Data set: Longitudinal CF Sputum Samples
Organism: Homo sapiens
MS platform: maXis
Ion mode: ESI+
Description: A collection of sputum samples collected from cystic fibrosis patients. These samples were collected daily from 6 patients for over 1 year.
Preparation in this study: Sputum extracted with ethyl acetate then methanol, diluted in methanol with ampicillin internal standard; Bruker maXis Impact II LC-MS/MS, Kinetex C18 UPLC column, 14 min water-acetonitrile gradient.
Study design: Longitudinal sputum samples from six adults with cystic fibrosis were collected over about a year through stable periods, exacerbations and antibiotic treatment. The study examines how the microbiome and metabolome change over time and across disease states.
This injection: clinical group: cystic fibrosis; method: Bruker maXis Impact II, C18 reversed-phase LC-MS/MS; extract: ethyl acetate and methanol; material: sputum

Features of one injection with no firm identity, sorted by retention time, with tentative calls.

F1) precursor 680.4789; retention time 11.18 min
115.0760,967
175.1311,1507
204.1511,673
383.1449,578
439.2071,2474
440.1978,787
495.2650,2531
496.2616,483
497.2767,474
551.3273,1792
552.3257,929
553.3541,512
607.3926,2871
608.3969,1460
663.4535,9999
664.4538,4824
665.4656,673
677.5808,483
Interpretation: [M+NH4]+ of C42H63O4P; best candidate, uncertain: Tris(2,4-di-tert-butylphenyl)phosphate, CC(C)(C)c1ccc(OP(=O)(Oc2ccc(C(C)(C)C)cc2C(C)(C)C)Oc2ccc(C(C)(C)C)cc2C(C)(C)C)c(C(C)(C)C)c1. (p = 0.61).
Peak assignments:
663.4535: C42H64O4P+ (loss of NH3)
607.3926: C38H56O4P+ (loss of C4H11N)
552.3257: C33H47NO4P+
551.3273: C34H48O4P+
497.2767: C30H42O4P+
496.2616: C29H39NO4P+
495.2650: C30H40O4P+
440.1978: C25H31NO4P+
Ranked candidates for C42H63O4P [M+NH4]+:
Tris(2,4-di-tert-butylphenyl)phosphate, CC(C)(C)c1ccc(OP(=O)(Oc2ccc(C(C)(C)C)cc2C(C)(C)C)Oc2ccc(C(C)(C)C)cc2C(C)(C)C)c(C(C)(C)C)c1: 61%
not listed: 39%

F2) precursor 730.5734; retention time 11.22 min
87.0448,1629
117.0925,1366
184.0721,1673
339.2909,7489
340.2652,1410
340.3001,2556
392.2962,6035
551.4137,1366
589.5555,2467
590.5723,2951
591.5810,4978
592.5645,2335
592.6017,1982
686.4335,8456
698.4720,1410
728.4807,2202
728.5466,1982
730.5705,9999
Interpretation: Ion formula probably C41H81NO7P+. (p = 0.74).
Peak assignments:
730.5705: C41H81NO7P+ (precursor)
592.6017: C39H78NO2+
592.5645: C38H74NO3+
589.5555: C39H73O3+
340.3001: C24H38N+
340.2652: C23H34NO+
184.0721: C5H15NO4P+
87.0448: C4H7O2+

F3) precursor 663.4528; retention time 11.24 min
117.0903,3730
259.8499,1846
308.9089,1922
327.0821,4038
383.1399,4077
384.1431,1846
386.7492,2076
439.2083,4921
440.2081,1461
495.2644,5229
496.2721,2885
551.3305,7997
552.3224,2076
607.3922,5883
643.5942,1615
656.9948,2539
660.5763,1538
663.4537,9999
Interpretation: Tentatively Tris(2,4-di-tert-butylphenyl)phosphate, CC(C)(C)c1ccc(OP(=O)(Oc2ccc(C(C)(C)C)cc2C(C)(C)C)Oc2ccc(C(C)(C)C)cc2C(C)(C)C)c(C(C)(C)C)c1 or a related isomer (C42H63O4P, [M+H]+).

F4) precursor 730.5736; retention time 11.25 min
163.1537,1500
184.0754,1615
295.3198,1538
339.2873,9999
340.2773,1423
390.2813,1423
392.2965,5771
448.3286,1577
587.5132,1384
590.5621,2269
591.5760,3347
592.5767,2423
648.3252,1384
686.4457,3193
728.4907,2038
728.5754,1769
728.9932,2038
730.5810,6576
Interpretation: Small ions: 163.1537 C6H19N4O+. No formula scored well. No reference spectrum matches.

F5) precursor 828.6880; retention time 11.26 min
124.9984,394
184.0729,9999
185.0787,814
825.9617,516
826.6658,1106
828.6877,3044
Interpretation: Ion formula probably C48H95NO7P+. (p = 0.67).
Peak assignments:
828.6877: C48H95NO7P+ (precursor)
184.0729: C5H15NO4P+

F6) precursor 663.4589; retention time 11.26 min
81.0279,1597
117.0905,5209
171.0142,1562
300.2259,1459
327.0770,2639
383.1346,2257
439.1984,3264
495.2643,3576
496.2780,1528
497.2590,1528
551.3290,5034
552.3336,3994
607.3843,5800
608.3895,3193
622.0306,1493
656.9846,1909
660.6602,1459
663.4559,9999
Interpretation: The ion is C42H64O4P+. This scan alone may not settle the call.

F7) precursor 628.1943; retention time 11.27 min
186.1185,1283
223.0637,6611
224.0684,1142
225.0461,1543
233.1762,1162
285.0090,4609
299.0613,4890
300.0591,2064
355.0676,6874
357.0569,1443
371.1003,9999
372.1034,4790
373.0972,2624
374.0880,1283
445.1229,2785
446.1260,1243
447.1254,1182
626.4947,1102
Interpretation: Likely siloxane background ion. This scan alone may not settle the call. (p = 0.93)

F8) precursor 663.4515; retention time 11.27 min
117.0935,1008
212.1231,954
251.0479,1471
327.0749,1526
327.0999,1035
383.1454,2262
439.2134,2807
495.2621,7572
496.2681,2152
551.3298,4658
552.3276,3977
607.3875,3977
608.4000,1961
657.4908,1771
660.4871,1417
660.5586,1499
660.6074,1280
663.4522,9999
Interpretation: [M+H]+ of C42H63O4P; best candidate, uncertain: Tris(2,4-di-tert-butylphenyl)phosphate, CC(C)(C)c1ccc(OP(=O)(Oc2ccc(C(C)(C)C)cc2C(C)(C)C)Oc2ccc(C(C)(C)C)cc2C(C)(C)C)c(C(C)(C)C)c1.

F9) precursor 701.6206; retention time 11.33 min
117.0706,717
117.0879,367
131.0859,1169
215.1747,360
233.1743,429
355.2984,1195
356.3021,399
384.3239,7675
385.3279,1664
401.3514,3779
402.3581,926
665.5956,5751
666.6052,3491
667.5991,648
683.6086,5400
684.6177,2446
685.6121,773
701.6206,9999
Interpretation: Ion formula probably C44H81N2O4+. (p = 0.67).
Peak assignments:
701.6206: C44H81N2O4+ (precursor)
683.6086: C44H79N2O3+ (loss of H2O)
665.5956: C44H77N2O2+ (loss of 2 H2O)
402.3581: C23H48NO4+
401.3514: C26H45N2O+
384.3239: C26H42NO+
355.2984: C25H39O+
233.1743: C12H25O4+
215.1747: C11H23N2O2+
131.0859: C10H11+
117.0706: C9H9+
Ranked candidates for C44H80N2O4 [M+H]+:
CCCCCCC(O)CCCCCCCCCCC(=O)NCc1cccc(CNC(=O)CCCCCCCCCCC(O)CCCCCC)c1: 28%
CCCCCCC(O)CCCCCCCCCCC(=O)NCc1ccc(CNC(=O)CCCCCCCCCCC(O)CCCCCC)cc1: 17%
CCCCCCCC(O)CCCCCCCCCC(=O)NCc1cccc(CNC(=O)CCCCCCCCCC(O)CCCCCCC)c1: 3%
not listed: 52%

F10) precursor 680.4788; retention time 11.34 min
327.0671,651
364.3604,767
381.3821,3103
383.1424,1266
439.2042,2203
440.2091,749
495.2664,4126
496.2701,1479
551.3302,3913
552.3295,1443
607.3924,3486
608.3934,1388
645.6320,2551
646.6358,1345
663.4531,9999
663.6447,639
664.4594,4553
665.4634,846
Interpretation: [M+NH4]+ of C42H63O4P; best candidate, uncertain: Tris(2,4-di-tert-butylphenyl)phosphate, CC(C)(C)c1ccc(OP(=O)(Oc2ccc(C(C)(C)C)cc2C(C)(C)C)Oc2ccc(C(C)(C)C)cc2C(C)(C)C)c(C(C)(C)C)c1. Class: Organic phosphoric acids and derivatives. (p = 0.53).
Peak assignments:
663.4531: C42H64O4P+ (loss of NH3)
607.3924: C38H56O4P+ (loss of C4H11N)
551.3302: C34H48O4P+
495.2664: C30H40O4P+
439.2042: C26H32O4P+
383.1424: C22H24O4P+
Ranked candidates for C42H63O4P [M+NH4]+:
Tris(2,4-di-tert-butylphenyl)phosphate, CC(C)(C)c1ccc(OP(=O)(Oc2ccc(C(C)(C)C)cc2C(C)(C)C)Oc2ccc(C(C)(C)C)cc2C(C)(C)C)c(C(C)(C)C)c1: 53%
not listed: 47%

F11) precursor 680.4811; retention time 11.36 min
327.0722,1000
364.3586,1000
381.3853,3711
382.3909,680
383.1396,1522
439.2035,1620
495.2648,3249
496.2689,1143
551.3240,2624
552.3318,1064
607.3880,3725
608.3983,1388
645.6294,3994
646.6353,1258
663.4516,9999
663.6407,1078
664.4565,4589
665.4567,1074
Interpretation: [M+NH4]+ of C42H63O4P; best candidate, uncertain: Tris(2,4-di-tert-butylphenyl)phosphate, CC(C)(C)c1ccc(OP(=O)(Oc2ccc(C(C)(C)C)cc2C(C)(C)C)Oc2ccc(C(C)(C)C)cc2C(C)(C)C)c(C(C)(C)C)c1. (p = 0.61).
Peak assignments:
663.4516: C42H64O4P+ (loss of NH3)
607.3880: C38H56O4P+ (loss of C4H11N)
551.3240: C34H48O4P+
495.2648: C30H40O4P+
439.2035: C26H32O4P+
383.1396: C22H24O4P+
364.3586: C24H46NO+
Ranked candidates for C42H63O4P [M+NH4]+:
Tris(2,4-di-tert-butylphenyl)phosphate, CC(C)(C)c1ccc(OP(=O)(Oc2ccc(C(C)(C)C)cc2C(C)(C)C)Oc2ccc(C(C)(C)C)cc2C(C)(C)C)c(C(C)(C)C)c1: 61%
not listed: 39%

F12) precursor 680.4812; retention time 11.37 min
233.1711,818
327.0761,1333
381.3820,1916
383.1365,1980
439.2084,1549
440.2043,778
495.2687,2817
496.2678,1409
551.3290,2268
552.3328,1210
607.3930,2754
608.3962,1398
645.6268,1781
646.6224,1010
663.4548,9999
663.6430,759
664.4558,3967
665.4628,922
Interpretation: Likely Tris(2,4-di-tert-butylphenyl)phosphate, CC(C)(C)c1ccc(OP(=O)(Oc2ccc(C(C)(C)C)cc2C(C)(C)C)Oc2ccc(C(C)(C)C)cc2C(C)(C)C)c(C(C)(C)C)c1 or a close isomer (C42H63O4P, [M+NH4]+). Class: Organic phosphoric acids and derivatives. (p = 0.81).
Peak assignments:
663.4548: C42H64O4P+ (loss of NH3)
607.3930: C38H56O4P+ (loss of C4H11N)
551.3290: C34H48O4P+
495.2687: C30H40O4P+
383.1365: C22H24O4P+
327.0761: C18H16O4P+
Ranked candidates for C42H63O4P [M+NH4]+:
Tris(2,4-di-tert-butylphenyl)phosphate, CC(C)(C)c1ccc(OP(=O)(Oc2ccc(C(C)(C)C)cc2C(C)(C)C)Oc2ccc(C(C)(C)C)cc2C(C)(C)C)c(C(C)(C)C)c1: 40%
not listed: 60%

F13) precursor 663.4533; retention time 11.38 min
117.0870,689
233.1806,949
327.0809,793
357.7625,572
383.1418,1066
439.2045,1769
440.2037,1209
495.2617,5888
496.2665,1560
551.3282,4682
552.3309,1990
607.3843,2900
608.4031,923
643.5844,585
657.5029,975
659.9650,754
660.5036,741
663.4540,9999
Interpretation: [M+H]+ of C42H63O4P; best candidate, uncertain: Tris(2,4-di-tert-butylphenyl)phosphate, CC(C)(C)c1ccc(OP(=O)(Oc2ccc(C(C)(C)C)cc2C(C)(C)C)Oc2ccc(C(C)(C)C)cc2C(C)(C)C)c(C(C)(C)C)c1. (p = 0.63).
Peak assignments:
663.4540: C42H64O4P+ (precursor)
607.3843: C38H56O4P+ (loss of C4H8)
551.3282: C34H48O4P+
495.2617: C30H40O4P+
439.2045: C26H32O4P+
383.1418: C22H24O4P+
Ranked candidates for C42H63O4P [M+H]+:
Tris(2,4-di-tert-butylphenyl)phosphate, CC(C)(C)c1ccc(OP(=O)(Oc2ccc(C(C)(C)C)cc2C(C)(C)C)Oc2ccc(C(C)(C)C)cc2C(C)(C)C)c(C(C)(C)C)c1: 63%
tris(2,6-ditert-butylphenyl) phosphate, CC(C)(C)c1cccc(C(C)(C)C)c1OP(=O)(Oc1c(C(C)(C)C)cccc1C(C)(C)C)Oc1c(C(C)(C)C)cccc1C(C)(C)C: 5%
tris(2,5-ditert-butylphenyl) phosphate, CC(C)(C)c1ccc(C(C)(C)C)c(OP(=O)(Oc2cc(C(C)(C)C)ccc2C(C)(C)C)Oc2cc(C(C)(C)C)ccc2C(C)(C)C)c1: 4%
not listed: 28%

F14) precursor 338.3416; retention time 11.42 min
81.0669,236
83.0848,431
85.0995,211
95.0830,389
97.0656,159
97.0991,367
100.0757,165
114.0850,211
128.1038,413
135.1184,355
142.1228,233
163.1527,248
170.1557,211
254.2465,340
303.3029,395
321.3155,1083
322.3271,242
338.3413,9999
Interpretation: Probably FA 22:1 amide, C22H43NO, as [M+H]+. (p = 0.74).
Peak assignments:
338.3413: C22H44NO+ (precursor)
321.3155: C22H41O+ (loss of NH3)
303.3029: C22H39+ (loss of H2O + NH3)
254.2465: C16H32NO+ (loss of C6H12)
142.1228: C8H16NO+
100.0757: C5H10NO+
97.0656: C6H9O+
85.0995: C6H13+
83.0848: C6H11+

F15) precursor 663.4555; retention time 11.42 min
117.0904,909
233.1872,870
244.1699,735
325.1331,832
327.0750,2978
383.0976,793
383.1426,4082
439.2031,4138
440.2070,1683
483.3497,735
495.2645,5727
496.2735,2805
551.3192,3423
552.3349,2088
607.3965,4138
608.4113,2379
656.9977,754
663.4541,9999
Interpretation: [M+H]+ of C42H63O4P; best candidate, uncertain: Tris(2,4-di-tert-butylphenyl)phosphate, CC(C)(C)c1ccc(OP(=O)(Oc2ccc(C(C)(C)C)cc2C(C)(C)C)Oc2ccc(C(C)(C)C)cc2C(C)(C)C)c(C(C)(C)C)c1. Class: Organic phosphoric acids and derivatives. (p = 0.63).
Peak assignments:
663.4541: C42H64O4P+ (precursor)
495.2645: C30H40O4P+
439.2031: C26H32O4P+
383.1426: C22H24O4P+
327.0750: C18H16O4P+
233.1872: C16H25O+
Ranked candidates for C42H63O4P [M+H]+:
Tris(2,4-di-tert-butylphenyl)phosphate, CC(C)(C)c1ccc(OP(=O)(Oc2ccc(C(C)(C)C)cc2C(C)(C)C)Oc2ccc(C(C)(C)C)cc2C(C)(C)C)c(C(C)(C)C)c1: 63%
tris(2,6-ditert-butylphenyl) phosphate, CC(C)(C)c1cccc(C(C)(C)C)c1OP(=O)(Oc1c(C(C)(C)C)cccc1C(C)(C)C)Oc1c(C(C)(C)C)cccc1C(C)(C)C: 6%
not listed: 31%

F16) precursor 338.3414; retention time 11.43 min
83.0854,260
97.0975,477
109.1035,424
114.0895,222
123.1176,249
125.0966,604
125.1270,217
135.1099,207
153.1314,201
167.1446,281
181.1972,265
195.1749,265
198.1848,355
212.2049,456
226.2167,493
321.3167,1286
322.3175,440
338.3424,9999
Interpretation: A weak lead: FA 22:1 amide, C22H43NO, [M+H]+.

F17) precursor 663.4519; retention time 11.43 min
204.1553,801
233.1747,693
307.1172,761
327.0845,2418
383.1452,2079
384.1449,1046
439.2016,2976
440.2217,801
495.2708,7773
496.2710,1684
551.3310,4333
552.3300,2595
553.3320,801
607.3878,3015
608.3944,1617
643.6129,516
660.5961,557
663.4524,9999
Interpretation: [M+H]+ of C42H63O4P, probably Tris(2,4-di-tert-butylphenyl)phosphate, CC(C)(C)c1ccc(OP(=O)(Oc2ccc(C(C)(C)C)cc2C(C)(C)C)Oc2ccc(C(C)(C)C)cc2C(C)(C)C)c(C(C)(C)C)c1. (p = 0.78).
Peak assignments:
663.4524: C42H64O4P+ (precursor)
607.3878: C38H56O4P+ (loss of C4H8)
551.3310: C34H48O4P+
439.2016: C26H32O4P+
Ranked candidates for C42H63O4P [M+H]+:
Tris(2,4-di-tert-butylphenyl)phosphate, CC(C)(C)c1ccc(OP(=O)(Oc2ccc(C(C)(C)C)cc2C(C)(C)C)Oc2ccc(C(C)(C)C)cc2C(C)(C)C)c(C(C)(C)C)c1: 78%
not listed: 22%

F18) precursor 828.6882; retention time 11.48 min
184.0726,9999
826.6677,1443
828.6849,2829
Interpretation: Ion formula probably C48H95NO7P+. (p = 0.67).
Peak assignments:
828.6849: C48H95NO7P+ (precursor)
184.0726: C5H15NO4P+

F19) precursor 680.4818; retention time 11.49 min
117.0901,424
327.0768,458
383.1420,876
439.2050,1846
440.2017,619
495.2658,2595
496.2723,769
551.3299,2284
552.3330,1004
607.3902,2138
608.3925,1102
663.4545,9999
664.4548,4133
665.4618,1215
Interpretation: Likely Tris(2,4-di-tert-butylphenyl)phosphate, CC(C)(C)c1ccc(OP(=O)(Oc2ccc(C(C)(C)C)cc2C(C)(C)C)Oc2ccc(C(C)(C)C)cc2C(C)(C)C)c(C(C)(C)C)c1 or a close isomer (C42H63O4P, [M+NH4]+). (p = 0.84).
Peak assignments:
663.4545: C42H64O4P+ (loss of NH3)
607.3902: C38H56O4P+ (loss of C4H11N)
551.3299: C34H48O4P+
495.2658: C30H40O4P+
439.2050: C26H32O4P+
383.1420: C22H24O4P+
Ranked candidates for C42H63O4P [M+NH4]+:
Tris(2,4-di-tert-butylphenyl)phosphate, CC(C)(C)c1ccc(OP(=O)(Oc2ccc(C(C)(C)C)cc2C(C)(C)C)Oc2ccc(C(C)(C)C)cc2C(C)(C)C)c(C(C)(C)C)c1: 41%
not listed: 59%

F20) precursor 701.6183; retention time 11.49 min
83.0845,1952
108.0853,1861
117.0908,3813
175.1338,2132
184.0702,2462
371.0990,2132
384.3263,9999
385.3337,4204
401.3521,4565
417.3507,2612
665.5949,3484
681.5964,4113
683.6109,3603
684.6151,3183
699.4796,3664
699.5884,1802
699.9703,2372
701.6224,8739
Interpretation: Ion formula probably C44H81N2O4+. (p = 0.75).
Peak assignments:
701.6224: C44H81N2O4+ (precursor)
683.6109: C44H79N2O3+ (loss of H2O)
665.5949: C44H77N2O2+ (loss of 2 H2O)
401.3521: C26H45N2O+
384.3263: C26H42NO+
175.1338: C9H19O3+
117.0908: C6H13O2+
83.0845: C6H11+
Ranked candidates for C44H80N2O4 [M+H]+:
CCCCCCC(O)CCCCCCCCCCC(=O)NCc1cccc(CNC(=O)CCCCCCCCCCC(O)CCCCCC)c1: 37%
CCCCCCCCCCCCCCCC(O)CC(=O)NCc1cccc(CNC(=O)CC(O)CCCCCCCCCCCCCCC)c1: 9%
1-N,3-N-bis(12-hydroxyoctadecyl)benzene-1,3-dicarboxamide, CCCCCCC(O)CCCCCCCCCCCNC(=O)c1cccc(C(=O)NCCCCCCCCCCCC(O)CCCCCC)c1: 7%
not listed: 47%

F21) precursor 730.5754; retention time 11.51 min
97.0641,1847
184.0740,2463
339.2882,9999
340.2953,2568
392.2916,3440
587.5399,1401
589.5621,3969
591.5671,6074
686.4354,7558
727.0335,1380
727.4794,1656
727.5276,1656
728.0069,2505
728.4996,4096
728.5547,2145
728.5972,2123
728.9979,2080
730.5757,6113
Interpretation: Ion formula probably C41H81NO7P+. (p = 0.70).
Peak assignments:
730.5757: C41H81NO7P+ (precursor)
591.5671: C39H75O3+
589.5621: C36H78O3P+
587.5399: C39H71O3+
339.2882: C21H39O3+
97.0641: C6H9O+

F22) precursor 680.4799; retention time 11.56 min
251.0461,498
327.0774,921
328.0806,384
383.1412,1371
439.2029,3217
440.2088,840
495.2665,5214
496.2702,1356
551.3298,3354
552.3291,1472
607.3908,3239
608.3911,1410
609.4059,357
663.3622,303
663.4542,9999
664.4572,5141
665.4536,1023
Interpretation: Likely Tris(2,4-di-tert-butylphenyl)phosphate, CC(C)(C)c1ccc(OP(=O)(Oc2ccc(C(C)(C)C)cc2C(C)(C)C)Oc2ccc(C(C)(C)C)cc2C(C)(C)C)c(C(C)(C)C)c1 or a close isomer (C42H63O4P, [M+NH4]+). (p = 0.84).
Peak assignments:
663.4542: C42H64O4P+ (loss of NH3)
607.3908: C38H56O4P+ (loss of C4H11N)
551.3298: C34H48O4P+
495.2665: C30H40O4P+
439.2029: C26H32O4P+
383.1412: C22H24O4P+
251.0461: C12H12O4P+
Ranked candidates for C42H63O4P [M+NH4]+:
Tris(2,4-di-tert-butylphenyl)phosphate, CC(C)(C)c1ccc(OP(=O)(Oc2ccc(C(C)(C)C)cc2C(C)(C)C)Oc2ccc(C(C)(C)C)cc2C(C)(C)C)c(C(C)(C)C)c1: 41%
not listed: 59%

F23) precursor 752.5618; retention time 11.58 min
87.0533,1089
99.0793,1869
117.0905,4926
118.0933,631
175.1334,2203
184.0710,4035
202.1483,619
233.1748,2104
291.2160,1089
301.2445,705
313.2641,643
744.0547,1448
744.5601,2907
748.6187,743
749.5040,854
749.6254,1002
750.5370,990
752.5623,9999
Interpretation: Ion formula probably C43H79NO7P+. This scan alone may not settle the call. (p = 0.70).
Peak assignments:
752.5623: C43H79NO7P+ (precursor)
233.1748: C12H25O4+
175.1334: C9H19O3+
117.0905: C6H13O2+
99.0793: C6H11O+

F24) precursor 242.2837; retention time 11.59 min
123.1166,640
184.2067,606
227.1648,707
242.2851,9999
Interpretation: The ion is C16H36N+.

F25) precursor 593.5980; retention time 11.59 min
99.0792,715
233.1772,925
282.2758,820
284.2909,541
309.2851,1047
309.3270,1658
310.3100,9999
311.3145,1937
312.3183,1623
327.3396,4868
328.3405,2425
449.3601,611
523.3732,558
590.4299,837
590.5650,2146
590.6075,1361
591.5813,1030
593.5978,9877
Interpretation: Ion formula probably C38H77N2O2+.
